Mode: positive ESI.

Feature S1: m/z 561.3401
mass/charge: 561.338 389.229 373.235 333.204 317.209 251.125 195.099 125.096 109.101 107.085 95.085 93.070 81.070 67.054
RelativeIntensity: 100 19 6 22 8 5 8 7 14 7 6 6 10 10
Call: Fragments with one fitting formula: 125.096 C8H13O+, 109.101 C8H13+, 107.085 C8H11+, 95.085 C7H11+, 93.070 C7H9+, 81.070 C6H9+, 67.054 C5H7+. Formula candidates: C30H50NaO8+ (score 0.11, explains 96%). Observed at 7.1 min.

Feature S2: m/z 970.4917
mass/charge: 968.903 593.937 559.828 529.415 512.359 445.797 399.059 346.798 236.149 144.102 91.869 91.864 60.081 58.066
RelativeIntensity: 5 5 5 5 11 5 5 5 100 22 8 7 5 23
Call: Fragments with one fitting formula: 144.102 C7H14NO2+, 60.081 C3H10N+, 58.066 C3H8N+. Observed at 7.1 min.

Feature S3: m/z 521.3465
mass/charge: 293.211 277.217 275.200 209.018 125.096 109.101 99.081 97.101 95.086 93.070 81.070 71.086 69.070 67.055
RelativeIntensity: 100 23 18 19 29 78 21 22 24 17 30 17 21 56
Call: Formula candidates: C30H49O7+ (score 0.79, explains 92%). The first would be C30H48O7 as [M+H]+. If C30H49O7+: fragments: 293.211 C18H29O3+, 277.217 C18H29O2+, 275.200 C18H27O2+, 125.096 C8H13O+, 109.101 C8H13+, 99.081 C6H11O+, 97.101 C7H13+, 95.086 C7H11+, 93.070 C7H9+, 81.070 C6H9+, 71.086 C5H11+, 69.070 C5H9+, 67.055 C5H7+. Observed at 7.1 min.

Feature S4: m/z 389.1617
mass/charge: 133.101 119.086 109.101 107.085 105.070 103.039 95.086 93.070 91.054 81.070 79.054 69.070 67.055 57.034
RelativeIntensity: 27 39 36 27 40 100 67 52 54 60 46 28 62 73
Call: Fragments with one fitting formula: 119.086 C9H11+, 109.101 C8H13+, 107.085 C8H11+, 105.070 C8H9+, 103.039 C4H7O3+, 95.086 C7H11+, 93.070 C7H9+, 91.054 C7H7+, 81.070 C6H9+, 79.054 C6H7+, 69.070 C5H9+, 67.055 C5H7+, 57.034 C3H5O+. Commonly read as 91.054 (benzyl or tropylium), though other structures fit. Formula candidates: C18H29O7S+ (score 0.18, explains 93%). Observed at 7.1 min.

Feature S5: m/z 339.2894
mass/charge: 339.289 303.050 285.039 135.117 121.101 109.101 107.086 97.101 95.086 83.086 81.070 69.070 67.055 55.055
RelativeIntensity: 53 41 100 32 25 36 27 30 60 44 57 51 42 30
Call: Ion formula C21H39O3+; adduct and structure open. Observed at 7.1 min.
Fragment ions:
- 339.289 C21H39O3+ precursor
- 109.101 C8H13+
- 107.086 C8H11+
- 97.101 C7H13+
- 95.086 C7H11+
- 83.086 C6H11+
- 81.070 C6H9+
- 69.070 C5H9+
- 67.055 C5H7+
- 55.055 C4H7+

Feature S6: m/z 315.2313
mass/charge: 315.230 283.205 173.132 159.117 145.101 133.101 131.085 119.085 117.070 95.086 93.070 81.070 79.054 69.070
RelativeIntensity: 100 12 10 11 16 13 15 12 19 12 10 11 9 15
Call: Tentatively the lipid FA 20:5;O methyl ester (C21H32O3, [M+H-H2O]+). Observed at 7.1 min.
Fragment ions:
- 315.230 C21H31O2+ precursor
- 283.205 C20H27O+ (CH4O lost)
- 173.132 C13H17+
- 159.117 C12H15+
- 145.101 C11H13+
- 131.085 C10H11+
- 119.085 C9H11+
- 117.070 C9H9+
- 95.086 C7H11+
- 93.070 C7H9+
- 81.070 C6H9+
- 79.054 C6H7+
- 69.070 C5H9+

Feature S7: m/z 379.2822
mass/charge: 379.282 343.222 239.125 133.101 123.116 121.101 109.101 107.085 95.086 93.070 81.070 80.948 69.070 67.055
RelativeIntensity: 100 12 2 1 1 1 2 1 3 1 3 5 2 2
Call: Ion formula probably C21H40NaO4+. Another ion of the same compound would help confirm this. Observed at 7.1 min.

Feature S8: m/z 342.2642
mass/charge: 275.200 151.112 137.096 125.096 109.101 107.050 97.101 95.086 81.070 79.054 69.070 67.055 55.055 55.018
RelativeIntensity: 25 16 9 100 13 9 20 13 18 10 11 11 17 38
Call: Fragments with one fitting formula: 151.112 C10H15O+, 137.096 C9H13O+, 125.096 C8H13O+, 109.101 C8H13+, 107.050 C7H7O+, 97.101 C7H13+, 95.086 C7H11+, 81.070 C6H9+, 79.054 C6H7+, 69.070 C5H9+, 67.055 C5H7+, 55.055 C4H7+. Observed at 7.2 min.

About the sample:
Source given for the study: environmental samples
MS platform: Q Exactive
Run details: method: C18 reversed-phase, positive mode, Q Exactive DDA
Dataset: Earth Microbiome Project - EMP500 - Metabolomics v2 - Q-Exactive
